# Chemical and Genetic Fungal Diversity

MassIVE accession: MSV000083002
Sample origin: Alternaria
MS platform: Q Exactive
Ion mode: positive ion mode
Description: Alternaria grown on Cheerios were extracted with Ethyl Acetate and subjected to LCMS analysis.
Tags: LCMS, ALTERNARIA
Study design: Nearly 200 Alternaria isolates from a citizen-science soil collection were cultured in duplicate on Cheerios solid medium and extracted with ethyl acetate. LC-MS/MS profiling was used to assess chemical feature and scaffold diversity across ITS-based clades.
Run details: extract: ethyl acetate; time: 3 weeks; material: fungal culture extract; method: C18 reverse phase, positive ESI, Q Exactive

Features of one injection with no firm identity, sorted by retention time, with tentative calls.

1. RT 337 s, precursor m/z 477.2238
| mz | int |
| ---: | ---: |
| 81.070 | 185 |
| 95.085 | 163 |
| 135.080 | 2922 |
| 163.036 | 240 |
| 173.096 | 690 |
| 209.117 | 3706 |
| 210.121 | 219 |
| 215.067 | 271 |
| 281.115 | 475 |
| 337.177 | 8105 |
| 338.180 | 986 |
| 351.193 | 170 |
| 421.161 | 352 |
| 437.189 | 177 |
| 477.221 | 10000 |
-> Fragments with one fitting formula: 135.080 C9H11O+. Formula: undetermined. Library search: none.

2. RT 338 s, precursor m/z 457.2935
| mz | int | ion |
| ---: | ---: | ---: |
| 69.070 | 2793 | C5H9+ |
| 71.049 | 10000 | C4H7O+ |
| 71.085 | 1317 | C5H11+ |
| 81.070 | 3101 | C6H9+ |
| 83.085 | 1818 | C6H11+ |
| 93.070 | 1521 | C7H9+ |
| 95.085 | 2734 | C7H11+ |
| 97.065 | 841 | C6H9O+ |
| 105.070 | 858 | C8H9+ |
| 107.085 | 2305 | C8H11+ |
| 109.065 | 916 | C7H9O+ |
| 109.101 | 1279 | C8H13+ |
| 119.085 | 1104 | C9H11+ |
| 121.101 | 1647 |  |
| 123.117 | 2693 | C9H15+ |
| 133.101 | 932 | C10H13+ |
| 135.117 | 1089 | C10H15+ |
| 137.060 | 1669 | C8H9O2+ |
| 137.132 | 1120 | C10H17+ |
| 173.096 | 1083 | C12H13O+ |
| 189.094 | 2294 |  |
| 241.127 | 900 |  |
| 281.160 | 2429 |  |
| 299.172 | 833 |  |
| 301.149 | 865 |  |
| 397.248 | 1716 |  |
| 421.289 | 1956 |  |
| 439.301 | 3125 |  |
-> Tentative composition C28H41O5+.

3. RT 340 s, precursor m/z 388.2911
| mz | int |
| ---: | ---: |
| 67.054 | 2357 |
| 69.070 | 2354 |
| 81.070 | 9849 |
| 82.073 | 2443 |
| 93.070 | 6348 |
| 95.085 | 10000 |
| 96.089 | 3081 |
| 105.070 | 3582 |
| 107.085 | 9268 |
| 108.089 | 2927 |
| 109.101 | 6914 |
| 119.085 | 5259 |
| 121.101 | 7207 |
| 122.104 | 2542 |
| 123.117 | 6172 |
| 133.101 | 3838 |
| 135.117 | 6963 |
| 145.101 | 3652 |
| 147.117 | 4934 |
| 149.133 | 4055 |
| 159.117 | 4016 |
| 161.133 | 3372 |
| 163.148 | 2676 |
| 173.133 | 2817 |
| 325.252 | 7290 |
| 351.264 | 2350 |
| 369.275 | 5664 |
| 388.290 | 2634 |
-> Tentative composition C25H39O3+. The selected precursor is its M+1 isotope peak.

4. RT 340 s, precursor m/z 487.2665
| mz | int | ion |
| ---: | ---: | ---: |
| 55.054 | 350 | C4H7+ |
| 57.070 | 265 | C4H9+ |
| 69.070 | 728 | C5H9+ |
| 71.049 | 375 | C4H7O+ |
| 71.085 | 286 | C5H11+ |
| 81.070 | 739 | C6H9+ |
| 83.086 | 400 | C6H11+ |
| 93.070 | 438 | C7H9+ |
| 95.085 | 831 | C7H11+ |
| 97.101 | 354 | C7H13+ |
| 107.085 | 507 | C8H11+ |
| 109.101 | 375 | C8H13+ |
| 119.085 | 373 | C9H11+ |
| 121.101 | 435 |  |
| 123.117 | 502 | C9H15+ |
| 133.101 | 350 | C10H13+ |
| 135.117 | 419 | C10H15+ |
| 137.059 | 345 | C8H9O2+ |
| 147.116 | 287 | C11H15+ |
| 149.132 | 309 | C11H17+ |
| 159.117 | 304 | C12H15+ |
| 161.133 | 283 | C12H17+ |
| 165.127 | 337 | C11H17O+ |
| 427.291 | 265 |  |
| 451.239 | 301 |  |
| 457.255 | 640 |  |
| 469.257 | 453 | C28H37O6+ (loss of H2O) |
| 487.268 | 10000 | C28H39O7+ precursor |
-> Tentative composition C28H39O7+. A better scan would help confirm this.

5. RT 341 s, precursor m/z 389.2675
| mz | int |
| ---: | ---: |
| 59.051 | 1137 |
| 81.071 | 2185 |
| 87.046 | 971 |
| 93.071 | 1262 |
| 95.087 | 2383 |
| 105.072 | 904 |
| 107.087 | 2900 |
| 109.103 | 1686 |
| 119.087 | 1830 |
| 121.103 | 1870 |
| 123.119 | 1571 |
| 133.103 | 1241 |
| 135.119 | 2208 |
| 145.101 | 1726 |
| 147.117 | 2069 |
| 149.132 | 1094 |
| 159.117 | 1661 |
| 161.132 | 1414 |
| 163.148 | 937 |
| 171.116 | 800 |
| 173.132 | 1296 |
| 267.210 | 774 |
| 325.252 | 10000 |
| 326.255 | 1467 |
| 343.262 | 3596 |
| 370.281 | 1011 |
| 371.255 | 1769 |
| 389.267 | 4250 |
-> Tentative composition C24H37O4+. This ion alone may not settle the call.

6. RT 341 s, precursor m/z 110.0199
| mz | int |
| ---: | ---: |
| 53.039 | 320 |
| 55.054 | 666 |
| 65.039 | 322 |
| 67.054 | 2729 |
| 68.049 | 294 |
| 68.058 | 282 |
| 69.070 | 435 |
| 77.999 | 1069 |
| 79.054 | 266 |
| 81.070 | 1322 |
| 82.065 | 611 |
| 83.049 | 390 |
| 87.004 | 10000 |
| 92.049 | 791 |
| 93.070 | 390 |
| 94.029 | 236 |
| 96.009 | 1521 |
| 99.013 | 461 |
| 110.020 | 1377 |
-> Formula: undetermined. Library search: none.

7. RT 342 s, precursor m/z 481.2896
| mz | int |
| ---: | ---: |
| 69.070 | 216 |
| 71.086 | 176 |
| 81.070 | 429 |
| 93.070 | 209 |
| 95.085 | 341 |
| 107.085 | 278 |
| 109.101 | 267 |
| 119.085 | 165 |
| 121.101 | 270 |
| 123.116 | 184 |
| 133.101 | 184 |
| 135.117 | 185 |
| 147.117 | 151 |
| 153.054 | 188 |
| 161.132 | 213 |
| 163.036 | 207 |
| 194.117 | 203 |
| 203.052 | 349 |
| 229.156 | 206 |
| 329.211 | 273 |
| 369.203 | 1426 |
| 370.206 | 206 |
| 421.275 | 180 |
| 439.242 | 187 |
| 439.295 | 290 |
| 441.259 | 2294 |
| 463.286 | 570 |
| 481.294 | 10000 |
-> Fragments with one fitting formula: 161.132 C12H17+, 153.054 C8H9O3+, 147.117 C11H15+, 135.117 C10H15+, 133.101 C10H13+, 123.116 C9H15+, 119.085 C9H11+, 109.101 C8H13+, 107.085 C8H11+, 95.085 C7H11+, 93.070 C7H9+, 81.070 C6H9+, 71.086 C5H11+, 69.070 C5H9+. Tentative formulas, best first: C25H41N2O7+ 0.22. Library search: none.

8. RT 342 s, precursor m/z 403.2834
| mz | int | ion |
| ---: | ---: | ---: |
| 69.070 | 2406 | C5H9+ |
| 81.070 | 6973 | C6H9+ |
| 93.070 | 5830 | C7H9+ |
| 95.085 | 10000 | C7H11+ |
| 105.070 | 3457 | C8H9+ |
| 107.085 | 6899 | C8H11+ |
| 109.101 | 5010 | C8H13+ |
| 119.085 | 4678 | C9H11+ |
| 121.101 | 7290 |  |
| 123.117 | 3435 | C9H15+ |
| 133.101 | 4531 | C10H13+ |
| 135.117 | 5859 | C10H15+ |
| 145.101 | 3479 | C11H13+ |
| 147.117 | 4778 | C11H15+ |
| 149.132 | 4014 | C11H17+ |
| 151.075 | 1904 | C9H11O2+ |
| 159.117 | 3574 | C12H15+ |
| 161.132 | 3286 | C12H17+ |
| 173.132 | 2507 | C13H17+ |
| 185.132 | 2141 | C14H17+ |
| 187.148 | 1984 | C14H19+ |
| 201.127 | 1991 | C14H17O+ |
| 201.163 | 2610 | C15H21+ |
| 215.179 | 2477 | C16H23+ (loss of C9H16O4) |
| 349.252 | 2227 | C25H33O+ (loss of 3 H2O) |
| 367.262 | 5225 | C25H35O2+ (loss of 2 H2O) |
| 385.273 | 6138 | C25H37O3+ (loss of H2O) |
| 403.285 | 4722 | C25H39O4+ precursor |
-> [M+H]+ of C25H38O4; best candidate, uncertain: terpestacin, CC1=CCC2(C)C(=O)C(O)=C(C(C)CO)C2CC=C(C)C(O)CCC(C)=CCC1.
Chance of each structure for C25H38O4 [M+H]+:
terpestacin, CC1=CCC2(C)C(=O)C(O)=C(C(C)CO)C2CC=C(C)C(O)CCC(C)=CCC1 51%
not listed 49%

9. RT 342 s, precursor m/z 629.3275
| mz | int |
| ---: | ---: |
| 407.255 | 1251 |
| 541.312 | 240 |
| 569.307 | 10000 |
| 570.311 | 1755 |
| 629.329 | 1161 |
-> Tentative composition C31H50KN4O7+. This ion alone may not settle the call.

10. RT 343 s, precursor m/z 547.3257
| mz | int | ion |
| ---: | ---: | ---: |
| 81.070 | 1053 | C6H9+ |
| 85.028 | 1074 | C4H5O2+ |
| 93.070 | 762 | C7H9+ |
| 95.085 | 1497 | C7H11+ |
| 107.085 | 1565 | C8H11+ |
| 109.101 | 1068 | C8H13+ |
| 119.085 | 959 | C9H11+ |
| 121.101 | 1190 |  |
| 133.101 | 803 | C10H13+ |
| 135.117 | 1436 | C10H15+ |
| 145.101 | 592 | C11H13+ |
| 147.117 | 1272 | C11H15+ |
| 149.132 | 967 | C11H17+ |
| 151.075 | 703 | C9H11O2+ |
| 159.117 | 822 | C12H15+ |
| 161.132 | 803 | C12H17+ |
| 163.148 | 704 | C12H19+ |
| 173.132 | 611 | C13H17+ |
| 185.132 | 605 | C14H17+ |
| 201.163 | 1037 | C15H21+ |
| 203.179 | 585 | C15H23+ |
| 215.179 | 975 | C16H23+ |
| 231.138 | 864 | C15H19O2+ |
| 349.252 | 1367 | C25H33O+ (loss of C6H14O7) |
| 367.262 | 3789 | C25H35O2+ (loss of C6H12O6) |
| 368.266 | 589 |  |
| 385.273 | 10000 | C25H37O3+ (loss of C6H10O5) |
| 386.276 | 1544 |  |
-> Likely formula C31H46O8 ([M+H]+, ion C31H47O8+).

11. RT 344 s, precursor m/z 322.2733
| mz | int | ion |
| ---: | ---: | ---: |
| 62.060 | 10000 | C2H8NO+ |
| 67.054 | 520 | C5H7+ |
| 69.070 | 244 |  |
| 79.054 | 298 |  |
| 81.070 | 983 | C6H9+ |
| 93.070 | 561 | C7H9+ |
| 95.085 | 1091 | C7H11+ |
| 107.085 | 596 | C8H11+ |
| 109.101 | 556 | C8H13+ |
| 121.101 | 592 |  |
| 123.117 | 320 |  |
| 131.086 | 223 |  |
| 135.117 | 433 | C10H15+ (loss of C10H21NO2) |
| 145.101 | 237 |  |
| 147.117 | 222 |  |
| 149.132 | 284 |  |
| 159.117 | 229 |  |
| 161.132 | 244 |  |
| 163.148 | 340 |  |
| 173.132 | 237 |  |
| 177.164 | 392 |  |
| 185.132 | 293 |  |
| 243.210 | 626 | C18H27+ (loss of C2H9NO2) |
| 261.221 | 806 | C18H29O+ (loss of C2H7NO) |
| 303.231 | 206 |  |
| 304.264 | 290 |  |
| 305.245 | 212 |  |
| 322.274 | 2418 | C20H36NO2+ precursor |
-> Tentatively the lipid NAE 18:3 (C20H35NO2, [M+H]+).

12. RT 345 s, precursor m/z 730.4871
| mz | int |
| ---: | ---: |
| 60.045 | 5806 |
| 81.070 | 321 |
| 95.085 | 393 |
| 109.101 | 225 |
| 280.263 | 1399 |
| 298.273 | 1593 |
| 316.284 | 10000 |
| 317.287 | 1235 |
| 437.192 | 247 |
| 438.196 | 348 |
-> Tentative formulas, best first: C42H68NO9+ 0.63. The first would be C42H67NO9 as [M+H]+. Assuming C42H68NO9+: peaks explained: 316.284 C18H38NO3+, 298.273 C18H36NO2+, 280.263 C18H34NO+, 60.045 C2H6NO+. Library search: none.

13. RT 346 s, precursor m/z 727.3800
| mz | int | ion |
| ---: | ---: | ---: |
| 177.088 | 3149 |  |
| 207.099 | 2303 |  |
| 208.102 | 128 |  |
| 221.114 | 273 |  |
| 251.126 | 125 |  |
| 253.140 | 127 |  |
| 261.107 | 293 |  |
| 283.151 | 237 |  |
| 293.133 | 117 |  |
| 305.133 | 394 |  |
| 310.148 | 876 | C11H21N5NaO4+ |
| 337.159 | 4956 |  |
| 338.163 | 402 |  |
| 349.159 | 215 |  |
| 351.174 | 123 |  |
| 367.169 | 358 |  |
| 369.185 | 2249 |  |
| 370.188 | 206 |  |
| 381.185 | 1127 |  |
| 383.200 | 353 |  |
| 413.211 | 1987 |  |
| 414.212 | 168 |  |
| 590.278 | 173 |  |
| 622.301 | 555 | C23H41N11NaO8+ (loss of C4H11NO2) |
| 663.325 | 208 |  |
| 695.354 | 835 | C26H48N12NaO9+ (loss of CH4O) |
| 696.358 | 181 |  |
| 727.380 | 10000 | C27H52N12NaO10+ precursor |
-> Tentative composition C27H52N12NaO10+.
Chance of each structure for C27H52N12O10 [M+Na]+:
COCN(COC)c1nc(N(COC)COC)nc(N(COC)CN(COC)c2nc(N(COC)COC)nc(N(COC)COC)n2)n1 46%
not listed 54%

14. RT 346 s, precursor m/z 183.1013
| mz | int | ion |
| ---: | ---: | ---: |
| 55.054 | 304 | C4H7+ (loss of C6H8O3) |
| 67.054 | 308 | C5H7+ (loss of C5H8O3) |
| 72.081 | 224 |  |
| 81.070 | 186 | C6H9+ (loss of C4H6O3) |
| 83.049 | 293 | C5H7O+ (loss of C5H8O2) |
| 93.070 | 352 | C7H9+ (loss of C3H6O3) |
| 95.049 | 385 | C6H7O+ (loss of C4H8O2) |
| 95.085 | 389 | C7H11+ (loss of C3H4O3) |
| 97.065 | 313 | C6H9O+ (loss of C4H6O2) |
| 100.075 | 164 |  |
| 109.101 | 229 | C8H13+ (loss of C2H2O3) |
| 111.044 | 911 | C6H7O2+ (loss of C4H8O) |
| 113.963 | 333 |  |
| 119.085 | 321 | C9H11+ (loss of CH2O2 + H2O) |
| 123.044 | 1373 | C7H7O2+ (loss of C3H8O) |
| 123.080 | 435 | C8H11O+ (loss of C2H4O2) |
| 125.060 | 1318 | C7H9O2+ (loss of C3H6O) |
| 137.096 | 321 | C9H13O+ (loss of CH2O2) |
| 139.075 | 1360 | C8H11O2+ (loss of C2H4O) |
| 141.054 | 270 | C7H9O3+ (loss of C3H6) |
| 142.050 | 360 |  |
| 142.086 | 238 |  |
| 147.080 | 207 | C10H11O+ (loss of 2 H2O) |
| 157.086 | 223 | C8H13O3+ (loss of C2H2) |
| 165.091 | 956 | C10H13O2+ (loss of H2O) |
| 166.085 | 357 |  |
| 167.070 | 846 | C9H11O3+ (loss of CH4) |
| 183.101 | 10000 | C10H15O3+ precursor |
-> Likely formula C10H14O3 ([M+H]+, ion C10H15O3+).

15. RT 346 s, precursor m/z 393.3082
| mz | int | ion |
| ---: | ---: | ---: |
| 57.070 | 119 |  |
| 69.070 | 121 |  |
| 71.049 | 135 |  |
| 71.085 | 207 | C5H11+ |
| 81.070 | 160 |  |
| 83.086 | 98 |  |
| 95.085 | 155 |  |
| 107.086 | 135 |  |
| 109.101 | 114 |  |
| 126.052 | 4363 | C4H9NNaO2+ |
| 149.023 | 562 |  |
| 150.027 | 304 |  |
| 215.143 | 99 |  |
| 241.109 | 100 |  |
| 268.263 | 1992 | C17H34NO+ (loss of C4H8NNaO2) |
| 269.267 | 219 |  |
| 290.245 | 3325 | C17H33NNaO+ (loss of C4H9NO2) |
| 291.248 | 378 |  |
| 331.270 | 112 |  |
| 335.303 | 4561 | C19H40N2NaO+ (loss of C2H2O2) |
| 336.306 | 499 |  |
| 349.318 | 99 |  |
| 353.199 | 281 |  |
| 371.209 | 177 |  |
| 393.309 | 10000 | C21H42N2NaO3+ precursor |
-> [M+Na]+ of C21H42N2O3; probably Myristamidopropyl betaine, CCCCCCCCCCCCCC(=O)NCCC[N+](C)(C)CC(=O)[O-] or a near isomer. Class: Carboxylic acids and derivatives.
Chance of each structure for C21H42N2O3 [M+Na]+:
Myristamidopropyl betaine, CCCCCCCCCCCCCC(=O)NCCC[N+](C)(C)CC(=O)[O-] 72%
not listed 28%
